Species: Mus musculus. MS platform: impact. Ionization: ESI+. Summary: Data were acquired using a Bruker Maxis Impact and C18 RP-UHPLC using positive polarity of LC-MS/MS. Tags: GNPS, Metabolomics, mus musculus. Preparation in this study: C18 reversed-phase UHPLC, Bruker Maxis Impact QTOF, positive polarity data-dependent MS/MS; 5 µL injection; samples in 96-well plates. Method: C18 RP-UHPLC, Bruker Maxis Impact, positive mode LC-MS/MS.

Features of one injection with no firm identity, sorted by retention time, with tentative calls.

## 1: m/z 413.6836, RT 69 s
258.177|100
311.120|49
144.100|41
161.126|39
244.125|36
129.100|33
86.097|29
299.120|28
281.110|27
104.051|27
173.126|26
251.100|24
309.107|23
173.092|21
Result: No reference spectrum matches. No confident formula. Low-mass fragments fit 86.097 C5H12N+.

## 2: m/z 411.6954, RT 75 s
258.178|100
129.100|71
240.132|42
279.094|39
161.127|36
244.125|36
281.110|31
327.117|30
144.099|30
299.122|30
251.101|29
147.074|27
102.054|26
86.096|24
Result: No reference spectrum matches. No confident formula. Low-mass fragments fit 102.054 C4H8NO2+, 86.096 C5H12N+.

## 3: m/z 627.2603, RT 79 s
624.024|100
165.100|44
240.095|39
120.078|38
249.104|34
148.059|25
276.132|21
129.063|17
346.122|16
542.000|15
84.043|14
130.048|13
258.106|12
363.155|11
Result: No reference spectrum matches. No confident formula.

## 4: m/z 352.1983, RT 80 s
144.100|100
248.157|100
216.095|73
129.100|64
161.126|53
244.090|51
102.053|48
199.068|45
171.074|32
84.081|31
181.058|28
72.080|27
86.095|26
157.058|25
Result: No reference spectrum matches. No confident formula. Low-mass fragments fit 102.053 C4H8NO2+, 86.095 C5H12N+, 84.081 C5H10N+, 72.080 C4H10N+.

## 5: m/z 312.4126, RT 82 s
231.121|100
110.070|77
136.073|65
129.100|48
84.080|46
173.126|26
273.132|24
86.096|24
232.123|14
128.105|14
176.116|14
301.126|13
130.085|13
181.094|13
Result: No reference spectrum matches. No confident formula. Low-mass fragments fit 86.096 C5H12N+, 84.080 C5H10N+.

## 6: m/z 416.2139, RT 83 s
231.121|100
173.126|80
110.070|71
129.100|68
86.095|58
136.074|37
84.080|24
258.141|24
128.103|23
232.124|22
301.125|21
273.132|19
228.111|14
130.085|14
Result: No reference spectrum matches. No confident formula. Low-mass fragments fit 86.095 C5H12N+, 84.080 C5H10N+.

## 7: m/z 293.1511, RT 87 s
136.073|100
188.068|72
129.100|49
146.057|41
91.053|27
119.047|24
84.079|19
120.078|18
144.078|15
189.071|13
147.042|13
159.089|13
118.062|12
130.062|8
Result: Tentative composition C15H21N2O4+. This spectrum alone may not be enough to confirm it. Confidence 0.58.
Fragment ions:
- 119.047 C3H7N2O3+
- 91.053 C7H7+
- 84.079 C5H10N+

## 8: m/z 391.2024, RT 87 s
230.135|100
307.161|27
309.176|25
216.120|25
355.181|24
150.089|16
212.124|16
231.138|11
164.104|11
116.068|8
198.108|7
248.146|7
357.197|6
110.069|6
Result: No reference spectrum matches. Candidate ion formulas, none certain: C16H31N4O5S+, score 0.21. Losses from the precursor: 2 H2O to 355.181.

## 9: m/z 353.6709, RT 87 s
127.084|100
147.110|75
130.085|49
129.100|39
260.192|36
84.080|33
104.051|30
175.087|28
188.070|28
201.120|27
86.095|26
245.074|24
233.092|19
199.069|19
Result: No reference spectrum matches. No confident formula. Low-mass fragments fit 86.095 C5H12N+, 84.080 C5H10N+.

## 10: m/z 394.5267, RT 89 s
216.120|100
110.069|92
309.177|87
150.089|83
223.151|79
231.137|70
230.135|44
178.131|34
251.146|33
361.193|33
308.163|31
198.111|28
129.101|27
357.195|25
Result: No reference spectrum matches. No confident formula.

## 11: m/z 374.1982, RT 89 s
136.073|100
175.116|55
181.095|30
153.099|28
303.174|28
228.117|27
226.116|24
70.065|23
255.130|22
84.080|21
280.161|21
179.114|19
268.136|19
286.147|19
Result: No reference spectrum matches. No confident formula. Low-mass fragments fit 84.080 C5H10N+, 70.065 C4H8N+.

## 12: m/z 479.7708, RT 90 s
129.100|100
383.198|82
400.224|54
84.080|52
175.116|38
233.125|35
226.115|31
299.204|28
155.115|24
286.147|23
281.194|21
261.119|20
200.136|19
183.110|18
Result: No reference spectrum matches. No confident formula. Low-mass fragments fit 84.080 C5H10N+.

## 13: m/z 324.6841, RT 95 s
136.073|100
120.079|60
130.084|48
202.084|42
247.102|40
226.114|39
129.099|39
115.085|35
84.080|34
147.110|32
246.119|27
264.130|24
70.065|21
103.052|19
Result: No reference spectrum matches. No confident formula. Low-mass fragments fit 84.080 C5H10N+, 70.065 C4H8N+.

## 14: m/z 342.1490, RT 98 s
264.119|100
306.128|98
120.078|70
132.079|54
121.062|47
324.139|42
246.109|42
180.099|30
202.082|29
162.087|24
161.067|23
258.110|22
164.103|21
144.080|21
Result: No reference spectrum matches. No confident formula. Losses from the precursor: H2O to 324.139, 2 H2O to 306.128.

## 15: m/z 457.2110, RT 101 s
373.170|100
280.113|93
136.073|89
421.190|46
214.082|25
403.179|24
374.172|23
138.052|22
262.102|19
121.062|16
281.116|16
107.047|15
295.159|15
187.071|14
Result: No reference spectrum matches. Candidate ion formulas, none certain: C23H29N4O6+, score 0.28. Losses from the precursor: 2 H2O to 421.190, 3 H2O to 403.179, C6H10O5 to 295.159.

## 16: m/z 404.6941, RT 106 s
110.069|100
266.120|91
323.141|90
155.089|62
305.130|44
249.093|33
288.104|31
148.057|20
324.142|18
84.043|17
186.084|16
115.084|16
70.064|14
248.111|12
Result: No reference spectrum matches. No confident formula. Low-mass fragments fit 70.064 C4H8N+.

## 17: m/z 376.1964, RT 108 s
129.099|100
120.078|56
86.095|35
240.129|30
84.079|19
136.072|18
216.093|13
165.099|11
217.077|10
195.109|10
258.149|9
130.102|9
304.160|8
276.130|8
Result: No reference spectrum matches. No confident formula. Low-mass fragments fit 86.095 C5H12N+, 84.079 C5H10N+.

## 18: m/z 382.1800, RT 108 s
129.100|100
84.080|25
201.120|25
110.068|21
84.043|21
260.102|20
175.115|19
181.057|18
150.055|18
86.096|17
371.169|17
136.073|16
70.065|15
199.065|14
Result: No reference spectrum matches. No confident formula. Low-mass fragments fit 86.096 C5H12N+, 84.080 C5H10N+, 70.065 C4H8N+.

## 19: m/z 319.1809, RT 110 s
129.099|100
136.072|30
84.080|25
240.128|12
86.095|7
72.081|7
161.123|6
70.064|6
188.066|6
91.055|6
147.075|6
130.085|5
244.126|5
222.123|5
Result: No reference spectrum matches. No confident formula. Low-mass fragments fit 147.075 C5H11N2O3+, 91.055 C7H7+, 86.095 C5H12N+, 84.080 C5H10N+, 72.081 C4H10N+, 70.064 C4H8N+.

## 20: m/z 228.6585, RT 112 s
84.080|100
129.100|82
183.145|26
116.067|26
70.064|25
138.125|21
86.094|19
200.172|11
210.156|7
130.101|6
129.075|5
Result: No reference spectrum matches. No confident formula.

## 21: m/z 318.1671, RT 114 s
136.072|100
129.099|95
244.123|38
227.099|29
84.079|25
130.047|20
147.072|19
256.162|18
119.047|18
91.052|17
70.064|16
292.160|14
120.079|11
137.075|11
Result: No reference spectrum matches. No confident formula. Low-mass fragments fit 84.079 C5H10N+, 70.064 C4H8N+.

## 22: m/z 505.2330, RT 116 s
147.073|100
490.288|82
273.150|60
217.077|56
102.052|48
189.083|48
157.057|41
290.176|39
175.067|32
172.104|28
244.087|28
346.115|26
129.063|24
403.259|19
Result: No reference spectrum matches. No confident formula.

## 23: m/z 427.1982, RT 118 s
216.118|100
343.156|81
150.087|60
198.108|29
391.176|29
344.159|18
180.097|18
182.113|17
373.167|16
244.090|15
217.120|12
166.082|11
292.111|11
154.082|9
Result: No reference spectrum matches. No confident formula. Losses from the precursor: 2 H2O to 391.176, 3 H2O to 373.167.

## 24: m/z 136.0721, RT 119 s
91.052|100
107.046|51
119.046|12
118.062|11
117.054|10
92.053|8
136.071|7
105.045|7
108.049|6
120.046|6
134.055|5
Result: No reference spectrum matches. No confident formula. Losses from the precursor: H2O to 118.062.

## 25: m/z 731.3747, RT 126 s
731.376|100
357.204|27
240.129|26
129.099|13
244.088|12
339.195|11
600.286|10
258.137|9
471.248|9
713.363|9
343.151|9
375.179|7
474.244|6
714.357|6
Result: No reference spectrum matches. No confident formula. Losses from the precursor: H2O to 713.363.

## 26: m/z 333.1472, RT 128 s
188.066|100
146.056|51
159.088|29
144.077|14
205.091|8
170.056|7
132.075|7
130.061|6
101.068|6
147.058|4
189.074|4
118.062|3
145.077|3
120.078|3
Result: Tentative composition C17H21N2O5+. Some main peaks are unassigned, so the spectrum may be mixed.

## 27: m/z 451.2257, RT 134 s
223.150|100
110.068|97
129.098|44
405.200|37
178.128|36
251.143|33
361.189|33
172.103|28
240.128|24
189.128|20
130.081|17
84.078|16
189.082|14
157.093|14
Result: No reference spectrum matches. No confident formula.

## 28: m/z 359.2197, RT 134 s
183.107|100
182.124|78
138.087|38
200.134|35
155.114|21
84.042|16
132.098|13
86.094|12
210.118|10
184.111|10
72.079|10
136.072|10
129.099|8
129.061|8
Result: Tentative composition C20H32NaO4+. This spectrum alone may not be enough to confirm it. Some main peaks are unassigned, so the spectrum may be mixed.

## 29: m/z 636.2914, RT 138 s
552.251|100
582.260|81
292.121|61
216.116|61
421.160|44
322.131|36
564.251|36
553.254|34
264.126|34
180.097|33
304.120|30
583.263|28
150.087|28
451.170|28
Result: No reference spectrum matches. Candidate ion formulas, none certain: C38H42N3O4S+, score 0.13. Losses from the precursor: 3 H2O to 582.260.
